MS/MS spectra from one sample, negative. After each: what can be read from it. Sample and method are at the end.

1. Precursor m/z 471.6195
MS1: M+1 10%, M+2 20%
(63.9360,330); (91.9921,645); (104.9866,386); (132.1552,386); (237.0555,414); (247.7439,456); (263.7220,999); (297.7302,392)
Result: Likely inorganic or metal-containing ion. Eluted at 45 s. Energy setting: 53.

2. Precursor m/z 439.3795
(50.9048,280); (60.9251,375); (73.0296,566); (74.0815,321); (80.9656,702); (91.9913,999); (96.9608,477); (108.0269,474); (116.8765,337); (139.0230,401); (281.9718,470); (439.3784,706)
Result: Tentative composition C27H51O4-. Much of the strong signal is not assigned to this ion. The spectrum may be mixed. Eluted at 57 s. Energy setting: 53.

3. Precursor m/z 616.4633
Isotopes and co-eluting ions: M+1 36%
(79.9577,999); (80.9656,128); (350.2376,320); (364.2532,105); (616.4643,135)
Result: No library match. Ranked ion formulas (unconfirmed): C34H66NO6S-, score 0.16. Eluted at 58 s. Energy setting: 53.

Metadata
Species: Mus musculus
Instrument: Thermo Q Exactive Orbitrap
Time: 4 h after injection
Material: duodenum intestinal content
Treatment: intracerebroventricular leptin
Dose: 3 µg per mouse
Sample: treatment group: Leptin; sample source: Intestinal content
Study: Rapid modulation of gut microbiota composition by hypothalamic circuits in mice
